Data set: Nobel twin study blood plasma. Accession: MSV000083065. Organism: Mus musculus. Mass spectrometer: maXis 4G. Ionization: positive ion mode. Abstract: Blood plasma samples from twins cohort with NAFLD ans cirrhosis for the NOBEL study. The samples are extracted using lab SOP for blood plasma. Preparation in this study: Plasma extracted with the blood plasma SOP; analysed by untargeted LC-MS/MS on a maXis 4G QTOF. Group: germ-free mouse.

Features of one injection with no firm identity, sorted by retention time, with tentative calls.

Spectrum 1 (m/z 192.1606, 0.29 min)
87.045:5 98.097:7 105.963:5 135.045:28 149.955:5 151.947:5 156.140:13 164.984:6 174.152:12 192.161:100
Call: Composition C9H22NO3+; not identified further. A better scan would help confirm this.

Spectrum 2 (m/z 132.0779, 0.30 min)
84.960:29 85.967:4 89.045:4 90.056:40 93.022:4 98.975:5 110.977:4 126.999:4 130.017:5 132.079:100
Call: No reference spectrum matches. Formula: undetermined.

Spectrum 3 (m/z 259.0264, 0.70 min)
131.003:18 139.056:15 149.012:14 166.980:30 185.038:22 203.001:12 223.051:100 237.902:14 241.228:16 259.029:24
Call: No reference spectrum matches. Formula: undetermined. Neutral losses: HCl to 223.051.

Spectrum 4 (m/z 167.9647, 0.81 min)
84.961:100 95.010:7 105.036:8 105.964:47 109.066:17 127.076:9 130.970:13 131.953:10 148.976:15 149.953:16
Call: Reads as inorganic or metal-containing ion.

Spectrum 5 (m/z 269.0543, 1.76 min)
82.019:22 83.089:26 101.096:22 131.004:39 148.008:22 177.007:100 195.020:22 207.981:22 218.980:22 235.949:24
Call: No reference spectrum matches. Formula: undetermined.

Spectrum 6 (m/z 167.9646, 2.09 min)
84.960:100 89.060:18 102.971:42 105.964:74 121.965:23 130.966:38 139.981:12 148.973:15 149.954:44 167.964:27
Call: Reads as inorganic or metal-containing ion.

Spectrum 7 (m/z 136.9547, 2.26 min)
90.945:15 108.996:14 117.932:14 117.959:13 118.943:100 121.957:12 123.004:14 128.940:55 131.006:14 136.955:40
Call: Reads as inorganic or metal-containing ion.

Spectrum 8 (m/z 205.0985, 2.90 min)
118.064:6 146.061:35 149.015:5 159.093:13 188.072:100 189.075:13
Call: [M+H]+ of C11H12N2O2, probably Tryptophan, NC(Cc1c[nH]c2ccccc12)C(=O)O. Class: Indoles and derivatives. A better scan would help confirm this.
Peak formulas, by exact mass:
146.061 C9H8NO+
159.093 C10H11N2+ tryptophan immonium
188.072 C11H10NO2+
Possible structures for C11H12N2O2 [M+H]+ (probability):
Tryptophan, NC(Cc1c[nH]c2ccccc12)C(=O)O (84%)
none of these (16%)

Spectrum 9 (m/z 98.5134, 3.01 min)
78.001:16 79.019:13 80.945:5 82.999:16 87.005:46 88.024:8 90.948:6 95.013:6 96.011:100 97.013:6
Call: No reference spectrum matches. Formula: undetermined.

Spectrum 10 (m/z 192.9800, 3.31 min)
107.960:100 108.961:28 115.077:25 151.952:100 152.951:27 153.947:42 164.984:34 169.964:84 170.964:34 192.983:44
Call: Reads as inorganic or metal-containing ion.

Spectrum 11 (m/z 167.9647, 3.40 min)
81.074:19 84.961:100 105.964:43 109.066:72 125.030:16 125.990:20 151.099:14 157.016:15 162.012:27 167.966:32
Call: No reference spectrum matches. Formula: undetermined.

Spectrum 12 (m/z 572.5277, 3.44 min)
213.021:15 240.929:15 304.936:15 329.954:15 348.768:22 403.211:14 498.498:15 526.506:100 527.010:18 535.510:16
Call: Reads as inorganic or metal-containing ion.

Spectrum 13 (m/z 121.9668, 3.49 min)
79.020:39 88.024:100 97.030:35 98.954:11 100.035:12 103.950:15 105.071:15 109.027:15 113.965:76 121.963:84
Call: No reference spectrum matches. Formula: undetermined.

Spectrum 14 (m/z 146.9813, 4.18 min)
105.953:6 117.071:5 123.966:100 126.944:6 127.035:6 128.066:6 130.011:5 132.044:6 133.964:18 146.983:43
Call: Reads as inorganic or metal-containing ion. A better scan would help confirm this.

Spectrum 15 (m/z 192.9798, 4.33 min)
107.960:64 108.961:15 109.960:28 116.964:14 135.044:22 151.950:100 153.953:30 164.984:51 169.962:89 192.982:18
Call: Reads as inorganic or metal-containing ion.

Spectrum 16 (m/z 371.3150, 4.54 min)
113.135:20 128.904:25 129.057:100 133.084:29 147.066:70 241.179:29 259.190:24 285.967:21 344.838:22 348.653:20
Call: Best ion formula, uncertain: C22H43O4+. Some main peaks are unassigned, so the spectrum may be mixed.

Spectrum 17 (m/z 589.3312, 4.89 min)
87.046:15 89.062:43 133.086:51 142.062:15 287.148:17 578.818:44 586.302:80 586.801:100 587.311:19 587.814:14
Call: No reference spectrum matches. Formula: undetermined.

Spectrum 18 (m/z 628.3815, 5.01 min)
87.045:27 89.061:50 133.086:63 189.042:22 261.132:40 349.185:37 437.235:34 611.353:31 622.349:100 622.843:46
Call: Best ion formula, uncertain: C34H55NNaO8+. Another ion of the same compound would help confirm this.
Peak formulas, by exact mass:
87.045 C4H7O2+
189.042 C8H8NNaO3+•
261.132 C10H22NaO6+
349.185 C14H30NaO8+
437.235 C25H34NaO5+

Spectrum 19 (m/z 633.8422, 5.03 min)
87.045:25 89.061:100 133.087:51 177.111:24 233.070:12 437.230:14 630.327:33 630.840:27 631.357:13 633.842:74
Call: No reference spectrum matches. Formula: undetermined.

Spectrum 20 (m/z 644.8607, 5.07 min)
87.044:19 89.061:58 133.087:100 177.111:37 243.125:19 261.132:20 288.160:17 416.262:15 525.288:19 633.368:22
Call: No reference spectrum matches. Formula: undetermined.

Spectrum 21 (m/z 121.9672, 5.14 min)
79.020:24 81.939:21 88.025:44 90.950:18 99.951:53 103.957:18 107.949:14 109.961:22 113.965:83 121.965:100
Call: Reads as inorganic or metal-containing ion.

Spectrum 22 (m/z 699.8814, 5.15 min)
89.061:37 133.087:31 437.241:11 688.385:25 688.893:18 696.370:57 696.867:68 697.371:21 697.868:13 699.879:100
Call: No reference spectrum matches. Formula: undetermined.

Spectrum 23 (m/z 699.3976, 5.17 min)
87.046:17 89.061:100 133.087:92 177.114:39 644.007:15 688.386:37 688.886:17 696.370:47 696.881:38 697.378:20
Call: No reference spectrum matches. Formula: undetermined.

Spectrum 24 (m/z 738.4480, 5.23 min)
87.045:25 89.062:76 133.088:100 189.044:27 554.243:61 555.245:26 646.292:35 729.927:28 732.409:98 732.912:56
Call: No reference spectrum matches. Formula: undetermined.

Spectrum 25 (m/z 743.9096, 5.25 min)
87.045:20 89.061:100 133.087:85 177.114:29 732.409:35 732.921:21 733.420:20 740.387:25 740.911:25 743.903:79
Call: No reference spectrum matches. Formula: undetermined.

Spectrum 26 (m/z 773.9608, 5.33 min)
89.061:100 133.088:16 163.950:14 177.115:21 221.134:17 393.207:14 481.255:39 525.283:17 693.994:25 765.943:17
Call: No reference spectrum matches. Formula: undetermined.

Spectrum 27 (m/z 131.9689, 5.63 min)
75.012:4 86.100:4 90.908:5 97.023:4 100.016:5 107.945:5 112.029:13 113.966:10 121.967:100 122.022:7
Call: Reads as inorganic or metal-containing ion.

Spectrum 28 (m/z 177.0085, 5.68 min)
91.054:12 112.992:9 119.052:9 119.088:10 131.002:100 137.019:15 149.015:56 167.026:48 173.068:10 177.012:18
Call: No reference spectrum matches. Formula: undetermined. Neutral losses: CO to 149.015.

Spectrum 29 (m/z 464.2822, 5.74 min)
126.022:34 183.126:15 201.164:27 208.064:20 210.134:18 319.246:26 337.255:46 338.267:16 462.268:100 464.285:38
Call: Best ion formula, uncertain: C26H42NO4S+.

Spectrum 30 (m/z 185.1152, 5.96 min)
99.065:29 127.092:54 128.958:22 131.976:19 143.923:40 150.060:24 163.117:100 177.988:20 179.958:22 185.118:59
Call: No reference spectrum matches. Formula: undetermined.

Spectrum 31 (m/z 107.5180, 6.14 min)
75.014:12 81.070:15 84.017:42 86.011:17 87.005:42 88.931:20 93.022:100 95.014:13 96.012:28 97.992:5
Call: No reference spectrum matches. Formula: undetermined.

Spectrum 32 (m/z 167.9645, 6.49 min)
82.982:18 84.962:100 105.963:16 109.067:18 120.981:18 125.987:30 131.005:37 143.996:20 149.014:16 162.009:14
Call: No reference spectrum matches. Formula: undetermined.

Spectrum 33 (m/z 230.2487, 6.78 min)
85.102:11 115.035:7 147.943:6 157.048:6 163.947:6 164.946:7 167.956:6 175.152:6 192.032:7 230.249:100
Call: Best ion formula, uncertain: C14H32NO+.

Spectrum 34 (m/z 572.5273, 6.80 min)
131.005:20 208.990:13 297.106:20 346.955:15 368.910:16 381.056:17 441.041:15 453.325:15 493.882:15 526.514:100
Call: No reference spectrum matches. Formula: undetermined.
